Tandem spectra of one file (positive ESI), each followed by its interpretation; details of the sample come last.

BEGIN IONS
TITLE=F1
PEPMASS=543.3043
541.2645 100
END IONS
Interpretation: Tentative composition C24H47O13+. This scan alone may not settle the call. Much of the strong signal is not assigned to this ion. Observed at 3.7 min.

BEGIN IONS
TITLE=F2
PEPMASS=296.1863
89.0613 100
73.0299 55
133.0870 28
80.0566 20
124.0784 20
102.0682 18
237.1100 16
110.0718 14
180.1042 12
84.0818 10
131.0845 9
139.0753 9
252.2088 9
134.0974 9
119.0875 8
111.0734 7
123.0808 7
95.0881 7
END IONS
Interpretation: C16H26NO4+; most likely C16H25NO4 as [M+H]+. No structure assigned. Observed at 3.9 min.
Assigned peaks: m/z 73.0299 C3H5O2+ | m/z 84.0818 C5H10N+ | m/z 119.0875 C9H11+ | m/z 123.0808 C8H11O+ | m/z 131.0845 C10H11+ | m/z 134.0974 C9H12N+ | m/z 139.0753 C8H11O2+ | m/z 180.1042 C10H14NO2+

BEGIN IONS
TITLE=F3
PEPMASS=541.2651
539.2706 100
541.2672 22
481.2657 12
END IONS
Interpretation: Tentative composition C22H46KO12+. Another ion of the same compound would help confirm this. Much of the strong signal is not assigned to this ion. Observed at 3.7 min.

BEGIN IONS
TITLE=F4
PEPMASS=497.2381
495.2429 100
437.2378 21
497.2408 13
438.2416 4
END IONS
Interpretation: Tentative composition C20H42KO11+. Another ion of the same compound would help confirm this. Much of the strong signal is not assigned to this ion. Observed at 3.6 min.

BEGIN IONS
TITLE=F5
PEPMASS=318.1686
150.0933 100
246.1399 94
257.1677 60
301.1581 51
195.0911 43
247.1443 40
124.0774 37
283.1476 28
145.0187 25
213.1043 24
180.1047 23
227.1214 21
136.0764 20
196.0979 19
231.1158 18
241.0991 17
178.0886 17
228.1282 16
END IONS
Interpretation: Tentative composition C16H25NNaO4+. Another ion of the same compound would help confirm this. Much of the strong signal is not assigned to this ion. Observed at 3.9 min.

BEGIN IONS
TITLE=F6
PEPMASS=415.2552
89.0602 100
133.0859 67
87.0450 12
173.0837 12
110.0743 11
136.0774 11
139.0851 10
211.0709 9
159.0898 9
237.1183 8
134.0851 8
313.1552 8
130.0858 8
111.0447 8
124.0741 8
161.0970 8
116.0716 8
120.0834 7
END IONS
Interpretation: [M+H]+ of C18H38O10, probably Nonaethylene glycol, OCCOCCOCCOCCOCCOCCOCCOCCOCCO. Likely class: Organooxygen compounds. This scan alone may not settle the call. Observed at 3.5 min.
Assigned peaks: m/z 87.0450 C4H7O2+ | m/z 89.0602 C4H9O2+ | m/z 111.0447 C6H7O2+ | m/z 133.0859 C6H13O3+ | m/z 161.0970 C11H13O+
Possible structures for C18H38O10 [M+H]+ (probability): Nonaethylene glycol, OCCOCCOCCOCCOCCOCCOCCOCCOCCO (90%) | not listed (10%)

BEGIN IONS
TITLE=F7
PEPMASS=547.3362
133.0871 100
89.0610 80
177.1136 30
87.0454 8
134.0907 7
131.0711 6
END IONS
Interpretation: [M+H]+ of C24H50O13, probably dodecaethylene glycol, OCCOCCOCCOCCOCCOCCOCCOCCOCCOCCOCCOCCO. Likely class: Organooxygen compounds. Observed at 3.8 min.
Assigned peaks: m/z 87.0454 C4H7O2+ | m/z 89.0610 C4H9O2+ | m/z 131.0711 C6H11O3+ | m/z 133.0871 C6H13O3+ | m/z 177.1136 C8H17O4+
Possible structures for C24H50O13 [M+H]+ (probability): dodecaethylene glycol, OCCOCCOCCOCCOCCOCCOCCOCCOCCOCCOCCOCCO (83%) | not listed (17%)

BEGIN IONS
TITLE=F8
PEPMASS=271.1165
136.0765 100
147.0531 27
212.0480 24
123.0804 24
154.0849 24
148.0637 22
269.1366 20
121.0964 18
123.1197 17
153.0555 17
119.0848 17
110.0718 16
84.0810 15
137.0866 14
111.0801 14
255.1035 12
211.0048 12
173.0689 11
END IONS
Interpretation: Small ions: 84.0810 C5H10N+. No formula scored well. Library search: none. Observed at 3.5 min.

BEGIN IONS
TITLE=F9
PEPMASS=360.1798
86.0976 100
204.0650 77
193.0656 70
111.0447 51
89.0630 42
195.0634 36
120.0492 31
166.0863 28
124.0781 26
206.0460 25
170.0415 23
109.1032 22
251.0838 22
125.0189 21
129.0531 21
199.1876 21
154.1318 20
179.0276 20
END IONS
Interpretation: Small ions: 109.1032 C8H13+, 86.0976 C5H12N+. No formula scored well. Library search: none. Observed at 4.0 min.

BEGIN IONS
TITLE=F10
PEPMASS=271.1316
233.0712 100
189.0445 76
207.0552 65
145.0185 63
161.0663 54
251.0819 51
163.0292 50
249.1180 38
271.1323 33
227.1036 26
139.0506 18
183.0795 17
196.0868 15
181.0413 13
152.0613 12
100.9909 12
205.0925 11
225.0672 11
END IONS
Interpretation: Probably not a sample metabolite as such: calcium adduct ion, CaC9H24N2O3Na+. Observed at 3.7 min.

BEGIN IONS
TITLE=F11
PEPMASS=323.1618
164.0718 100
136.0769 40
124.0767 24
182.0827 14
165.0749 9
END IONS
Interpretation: Tentative composition C16H23N2O5+. Observed at 3.7 min.
Assigned peaks: m/z 124.0767 C7H10NO+ | m/z 136.0769 C8H10NO+ | m/z 164.0718 C9H10NO2+ | m/z 182.0827 C9H12NO3+

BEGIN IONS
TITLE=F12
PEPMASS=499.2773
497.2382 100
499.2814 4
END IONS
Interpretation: Tentative composition C22H43O12+. This scan alone may not settle the call. Much of the strong signal is not assigned to this ion. Observed at 3.6 min.

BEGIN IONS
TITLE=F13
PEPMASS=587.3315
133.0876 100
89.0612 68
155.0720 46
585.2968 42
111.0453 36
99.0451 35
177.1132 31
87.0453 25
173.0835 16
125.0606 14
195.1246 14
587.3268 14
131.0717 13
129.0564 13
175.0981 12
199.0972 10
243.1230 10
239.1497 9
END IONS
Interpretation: Tentative composition C26H51O14+. Observed at 3.8 min.
Assigned peaks: m/z 87.0453 C4H7O2+ | m/z 89.0612 C4H9O2+ | m/z 99.0451 C5H7O2+ | m/z 111.0453 C6H7O2+ | m/z 125.0606 C7H9O2+ | m/z 129.0564 C6H9O3+ | m/z 131.0717 C6H11O3+ | m/z 133.0876 C6H13O3+ | m/z 155.0720 C8H11O3+ | m/z 173.0835 C8H13O4+ | m/z 175.0981 C8H15O4+ | m/z 177.1132 C8H17O4+ | m/z 195.1246 C8H19O5+ | m/z 199.0972 C10H15O4+ | m/z 239.1497 C10H23O6+ | m/z 243.1230 C12H19O5+ | m/z 587.3268 C26H51O14+ (precursor)
Possible structures for C26H50O14 [M+H]+ (probability): OCCOCCOCCOCCOCCOC1COC2C(OCCOCCOCCOCCOCCO)COC12 (in silico) (8%) | O=C(CCCCC(=O)OCCOCCOCCOCCOCCO)OCCOCCOCCOCCOCCO (in silico) (5%) | not listed (87%)

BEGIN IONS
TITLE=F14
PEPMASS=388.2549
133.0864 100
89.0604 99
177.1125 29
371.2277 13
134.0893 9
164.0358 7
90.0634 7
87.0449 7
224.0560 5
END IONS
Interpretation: [M+NH4]+ of C16H34O9, probably Octaethylene glycol, OCCOCCOCCOCCOCCOCCOCCOCCO. Likely class: Organooxygen compounds. Observed at 3.3 min.
Assigned peaks: m/z 87.0449 C4H7O2+ | m/z 89.0604 C4H9O2+ | m/z 133.0864 C6H13O3+ | m/z 177.1125 C8H17O4+ | m/z 371.2277 C16H35O9+ loss of NH3
Possible structures for C16H34O9 [M+NH4]+ (probability): Octaethylene glycol, OCCOCCOCCOCCOCCOCCOCCOCCO (87%) | not listed (13%)

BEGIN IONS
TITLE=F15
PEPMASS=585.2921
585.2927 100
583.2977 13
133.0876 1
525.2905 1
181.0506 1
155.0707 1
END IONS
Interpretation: Tentative composition C24H50KO13+. Another ion of the same compound would help confirm this. Observed at 3.8 min.

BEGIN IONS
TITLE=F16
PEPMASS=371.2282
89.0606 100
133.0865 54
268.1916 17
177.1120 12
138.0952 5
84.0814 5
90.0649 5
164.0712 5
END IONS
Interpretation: [M+H]+ of C16H34O9, probably Octaethylene glycol, OCCOCCOCCOCCOCCOCCOCCOCCO. Observed at 3.3 min.
Assigned peaks: m/z 89.0606 C4H9O2+ | m/z 133.0865 C6H13O3+ | m/z 177.1120 C8H17O4+
Possible structures for C16H34O9 [M+H]+ (probability): Octaethylene glycol, OCCOCCOCCOCCOCCOCCOCCOCCO (86%) | not listed (14%)

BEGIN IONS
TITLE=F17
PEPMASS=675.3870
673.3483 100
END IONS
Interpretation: Tentative composition C30H59O16+. Another ion of the same compound would help confirm this. Much of the strong signal is not assigned to this ion. Observed at 4.0 min.

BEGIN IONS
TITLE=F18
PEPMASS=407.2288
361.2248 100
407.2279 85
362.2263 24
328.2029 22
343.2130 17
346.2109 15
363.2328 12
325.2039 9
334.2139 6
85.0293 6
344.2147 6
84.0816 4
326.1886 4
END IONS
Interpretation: Neutral losses: CH2O2 to 361.2248, CH2O2 + H2O to 343.2130. Small ions: 85.0293 C4H5O2+. No formula scored well. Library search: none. Observed at 3.3 min.

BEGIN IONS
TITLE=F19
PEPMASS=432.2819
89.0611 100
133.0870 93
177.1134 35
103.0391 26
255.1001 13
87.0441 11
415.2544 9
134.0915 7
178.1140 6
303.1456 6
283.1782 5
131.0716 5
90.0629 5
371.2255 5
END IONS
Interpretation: [M+NH4]+ of C18H38O10, probably Nonaethylene glycol, OCCOCCOCCOCCOCCOCCOCCOCCOCCO. Likely class: Organooxygen compounds. Observed at 3.5 min.
Assigned peaks: m/z 87.0441 C4H7O2+ | m/z 89.0611 C4H9O2+ | m/z 103.0391 C4H7O3+ | m/z 131.0716 C6H11O3+ | m/z 133.0870 C6H13O3+ | m/z 177.1134 C8H17O4+ | m/z 283.1782 C12H27O7+ | m/z 371.2255 C16H35O9+ loss of C2H7NO | m/z 415.2544 C18H39O10+ loss of NH3
Possible structures for C18H38O10 [M+NH4]+ (probability): Nonaethylene glycol, OCCOCCOCCOCCOCCOCCOCCOCCOCCO (83%) | not listed (17%)

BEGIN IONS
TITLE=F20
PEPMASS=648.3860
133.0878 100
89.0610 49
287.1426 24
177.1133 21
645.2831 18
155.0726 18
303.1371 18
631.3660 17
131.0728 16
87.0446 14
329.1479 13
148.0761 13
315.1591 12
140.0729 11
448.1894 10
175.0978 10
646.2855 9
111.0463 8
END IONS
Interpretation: C28H58NO15+; most likely C28H54O15 as [M+NH4]+. No structure assigned. This scan alone may not settle the call. Observed at 3.9 min.
Assigned peaks: m/z 87.0446 C4H7O2+ | m/z 89.0610 C4H9O2+ | m/z 111.0463 C6H7O2+ | m/z 133.0878 C6H13O3+ | m/z 155.0726 C8H11O3+ | m/z 175.0978 C8H15O4+ | m/z 177.1133 C8H17O4+ | m/z 287.1426 C21H19O+ | m/z 303.1371 C21H19O2+ | m/z 315.1591 C19H23O4+
Possible structures for C28H54O15 [M+NH4]+ (probability): OCCOCCOCCOCCOCCOCCOC1COC2C(OCCOCCOCCOCCOCCO)COC12 (in silico) (7%) | O=C(O)CCCCC(=O)OCCOCCOCCOCCOCCOCCOCCOCCOCCOCCOCCO (4%) | not listed (89%)

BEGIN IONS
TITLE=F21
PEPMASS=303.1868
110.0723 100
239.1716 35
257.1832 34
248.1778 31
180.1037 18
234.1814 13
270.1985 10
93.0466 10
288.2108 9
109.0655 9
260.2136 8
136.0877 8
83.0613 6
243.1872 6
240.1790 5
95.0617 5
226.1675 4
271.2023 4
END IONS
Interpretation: Neutral losses: CH2O2 to 257.1832, CH2O2 + H2O to 239.1716. Small ions: 83.0613 C4H7N2+. No formula scored well. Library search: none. Observed at 3.8 min.

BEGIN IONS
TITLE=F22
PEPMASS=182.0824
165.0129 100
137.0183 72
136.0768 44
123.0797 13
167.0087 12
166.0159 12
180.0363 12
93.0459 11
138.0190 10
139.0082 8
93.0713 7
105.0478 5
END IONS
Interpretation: Tentative composition C9H12NO3+. Much of the strong signal is not assigned to this ion. Observed at 3.7 min.

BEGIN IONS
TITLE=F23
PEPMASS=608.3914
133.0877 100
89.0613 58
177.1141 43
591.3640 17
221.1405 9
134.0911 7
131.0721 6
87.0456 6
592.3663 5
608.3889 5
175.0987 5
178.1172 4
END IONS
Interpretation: [M+NH4]+ of C26H54O14, probably HO-PEG13-OH, OCCOCCOCCOCCOCCOCCOCCOCCOCCOCCOCCOCCOCCO. Likely class: Organooxygen compounds. Observed at 3.9 min.
Assigned peaks: m/z 87.0456 C4H7O2+ | m/z 89.0613 C4H9O2+ | m/z 131.0721 C6H11O3+ | m/z 133.0877 C6H13O3+ | m/z 175.0987 C8H15O4+ | m/z 177.1141 C8H17O4+ | m/z 221.1405 C10H21O5+ | m/z 591.3640 C26H55O14+ loss of NH3 | m/z 608.3889 C26H58NO14+ (precursor)
Possible structures for C26H54O14 [M+NH4]+ (probability): HO-PEG13-OH, OCCOCCOCCOCCOCCOCCOCCOCCOCCOCCOCCOCCOCCO (86%) | not listed (14%)

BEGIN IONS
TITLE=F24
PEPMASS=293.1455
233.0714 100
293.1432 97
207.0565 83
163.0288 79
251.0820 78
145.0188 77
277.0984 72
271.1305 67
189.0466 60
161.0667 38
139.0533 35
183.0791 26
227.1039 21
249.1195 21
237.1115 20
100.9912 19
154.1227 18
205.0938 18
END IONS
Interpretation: Probably not a sample metabolite as such: calcium adduct ion, CaC15H25O3+. Observed at 3.8 min.

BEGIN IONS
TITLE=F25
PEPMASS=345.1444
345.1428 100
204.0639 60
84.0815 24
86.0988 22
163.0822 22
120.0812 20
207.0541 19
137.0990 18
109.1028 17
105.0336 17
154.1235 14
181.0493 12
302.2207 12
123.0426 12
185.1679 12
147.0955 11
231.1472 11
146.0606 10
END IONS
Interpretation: Small ions: 109.1028 C8H13+, 84.0815 C5H10N+. No formula scored well. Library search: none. Observed at 3.7 min.

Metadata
Species: Homo sapiens
Acquired on: maXis
Preparation in this study: Dry fecal swabs extracted with 90% ethanol, resuspended in 50% methanol; internal standards sulfonamides; C18 reverse-phase UHPLC, Bruker maXis Impact HD, positive ESI.
Material: feces (swab extract)
Extract: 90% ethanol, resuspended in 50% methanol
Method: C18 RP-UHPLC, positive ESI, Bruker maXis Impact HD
Study: feeding study
Tags: human, fecal, swab wash test
